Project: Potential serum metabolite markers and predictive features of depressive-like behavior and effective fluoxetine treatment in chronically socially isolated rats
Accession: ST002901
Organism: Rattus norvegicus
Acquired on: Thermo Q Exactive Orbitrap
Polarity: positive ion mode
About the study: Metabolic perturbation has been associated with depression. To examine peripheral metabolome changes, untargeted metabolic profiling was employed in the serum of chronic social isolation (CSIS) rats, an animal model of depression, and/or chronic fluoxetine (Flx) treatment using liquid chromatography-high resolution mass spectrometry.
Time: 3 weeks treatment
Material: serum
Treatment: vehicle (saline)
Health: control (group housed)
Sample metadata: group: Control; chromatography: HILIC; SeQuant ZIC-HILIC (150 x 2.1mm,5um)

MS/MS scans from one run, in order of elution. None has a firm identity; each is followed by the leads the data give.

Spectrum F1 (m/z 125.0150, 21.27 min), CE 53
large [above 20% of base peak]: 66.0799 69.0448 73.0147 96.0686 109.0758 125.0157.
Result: Ion formula C7H6Cl+; adduct and structure open. A better scan would help confirm this. The spectrum may be mixed.

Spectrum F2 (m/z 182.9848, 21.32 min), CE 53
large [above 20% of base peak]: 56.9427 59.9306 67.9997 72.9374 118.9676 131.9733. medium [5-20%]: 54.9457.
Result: Reads as inorganic or metal-containing ion.

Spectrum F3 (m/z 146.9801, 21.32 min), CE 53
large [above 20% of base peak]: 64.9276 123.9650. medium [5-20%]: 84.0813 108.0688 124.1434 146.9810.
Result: Reads as inorganic or metal-containing ion.

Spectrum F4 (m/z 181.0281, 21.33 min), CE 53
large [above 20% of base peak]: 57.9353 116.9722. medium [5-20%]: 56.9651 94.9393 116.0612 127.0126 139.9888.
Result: Reads as inorganic or metal-containing ion.

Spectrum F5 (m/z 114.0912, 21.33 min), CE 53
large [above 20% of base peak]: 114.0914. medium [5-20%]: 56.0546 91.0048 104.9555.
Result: Ion formula C6H12NO+; adduct and structure open. The spectrum may be mixed.

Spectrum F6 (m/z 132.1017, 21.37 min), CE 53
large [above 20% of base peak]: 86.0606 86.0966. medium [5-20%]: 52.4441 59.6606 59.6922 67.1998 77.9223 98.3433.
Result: Ion C6H14NO2+, likely [M+H]+ of C6H13NO2; structure open. Class: Carboxylic acids and derivatives.
Ranked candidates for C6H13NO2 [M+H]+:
- 0.27 Leucine, CC(C)CC(N)C(=O)O
- 0.05 Isoleucine, CCC(C)C(N)C(=O)O
- 0.03 1-aminooxy-3-methylpentan-2-one, CCC(C)C(=O)CON
- 0.65 other
Annotated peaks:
- 86.0606 C4H8NO+ (C2H6O lost)
- 86.0966 C5H12N+ (CH2O2 lost)

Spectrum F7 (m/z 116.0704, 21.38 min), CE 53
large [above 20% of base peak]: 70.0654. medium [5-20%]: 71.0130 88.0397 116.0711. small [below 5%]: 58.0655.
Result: Tentatively Proline, O=C(O)C1CCCN1 (C5H9NO2, [M+H]+).
Ranked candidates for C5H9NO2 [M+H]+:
- 0.59 Proline, O=C(O)C1CCCN1
- 0.41 other
Annotated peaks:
- 70.0654 C4H8N+ (CH2O2 lost)
- 71.0130 C3H3O2+ (C2H7N lost)
- 88.0397 C3H6NO2+ (C2H4 lost)
- 116.0711 C5H10NO2+ (precursor)

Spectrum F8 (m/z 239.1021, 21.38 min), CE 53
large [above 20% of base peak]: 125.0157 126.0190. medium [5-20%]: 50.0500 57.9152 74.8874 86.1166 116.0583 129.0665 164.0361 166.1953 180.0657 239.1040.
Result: Ion formula C13H17ClNO+; adduct and structure open. What was isolated is the M+1 isotope of that ion.

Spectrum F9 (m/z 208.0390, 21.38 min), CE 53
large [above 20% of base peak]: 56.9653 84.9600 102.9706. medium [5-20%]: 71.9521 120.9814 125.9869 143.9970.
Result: Reads as inorganic or metal-containing ion.

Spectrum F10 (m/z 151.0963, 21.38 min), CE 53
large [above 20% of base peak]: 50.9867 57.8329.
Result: Best ion formula, uncertain: C6H15O4+. A better scan would help confirm this. Much of the strong signal is not assigned to this ion.

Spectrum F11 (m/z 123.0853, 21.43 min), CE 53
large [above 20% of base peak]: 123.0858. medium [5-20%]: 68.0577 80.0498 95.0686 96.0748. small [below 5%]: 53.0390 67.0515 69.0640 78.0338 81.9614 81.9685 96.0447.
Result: Mass differences fit HCN to 96.0748.

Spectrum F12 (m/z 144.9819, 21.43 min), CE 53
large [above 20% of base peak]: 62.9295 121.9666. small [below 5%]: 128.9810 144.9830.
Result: Reads as inorganic or metal-containing ion.

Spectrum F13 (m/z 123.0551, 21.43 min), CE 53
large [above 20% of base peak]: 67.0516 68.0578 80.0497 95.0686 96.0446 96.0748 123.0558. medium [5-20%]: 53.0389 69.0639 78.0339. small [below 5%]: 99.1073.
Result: [M+H]+ of C6H6N2O: Nicotinamide, NC(=O)c1cccnc1. The spectrum may be mixed.

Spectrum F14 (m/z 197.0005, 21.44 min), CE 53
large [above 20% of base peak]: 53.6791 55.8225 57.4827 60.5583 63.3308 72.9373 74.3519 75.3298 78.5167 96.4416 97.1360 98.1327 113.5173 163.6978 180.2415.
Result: Reads as inorganic or metal-containing ion. A better scan would help confirm this.

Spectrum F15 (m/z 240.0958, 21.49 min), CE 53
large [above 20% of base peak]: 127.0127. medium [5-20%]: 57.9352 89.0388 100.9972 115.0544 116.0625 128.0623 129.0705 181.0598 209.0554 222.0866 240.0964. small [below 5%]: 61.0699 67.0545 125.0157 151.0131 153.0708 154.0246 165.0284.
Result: Ion formula C13H17ClNO+; adduct and structure open. What was isolated is the M+2 isotope of that ion.

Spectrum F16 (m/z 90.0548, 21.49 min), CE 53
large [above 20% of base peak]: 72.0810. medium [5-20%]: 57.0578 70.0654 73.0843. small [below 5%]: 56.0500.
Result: Ion formula C3H8NO2+; adduct and structure open. Much of the strong signal is not assigned to this ion. The spectrum may be mixed.

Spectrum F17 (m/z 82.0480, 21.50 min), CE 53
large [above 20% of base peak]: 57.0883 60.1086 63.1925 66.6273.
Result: Ion formula C4H5N2+; adduct and structure open. What was isolated is the M+1 isotope of that ion.

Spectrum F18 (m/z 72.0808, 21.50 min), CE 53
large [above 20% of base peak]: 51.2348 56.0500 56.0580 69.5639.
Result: Best ion formula, uncertain: C4H10N+. Much of the strong signal is not assigned to this ion.

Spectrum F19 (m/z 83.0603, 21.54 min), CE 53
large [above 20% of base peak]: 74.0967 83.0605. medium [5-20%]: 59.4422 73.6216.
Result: Ion formula C4H7N2+; adduct and structure open. A better scan would help confirm this.
